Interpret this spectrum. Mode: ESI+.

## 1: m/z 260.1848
98.0967[100.0] C6H12N+ | 134.1170[96.3] C6H16NO2+ | 116.1070[82.4] C6H14NO+ | 144.1669[61.4]
What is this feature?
Best ion formula, uncertain: C13H26NO4+. Likely class: Carboxylic acids and derivatives. Confidence 0.79. Retention time: 218 s. Collision energy 40.

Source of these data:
Sample origin: Mus musculus
Acquired on: Thermo Q Exactive Orbitrap
Sample metadata: time: 2 hours after treatment; material: tumor interstitial fluid (pancreatic ductal adenocarcinoma); treatment: vehicle (saline, oral gavage); chromatography: HILIC; XBridge Amide (100 x 4.6mm,3.5um)
Data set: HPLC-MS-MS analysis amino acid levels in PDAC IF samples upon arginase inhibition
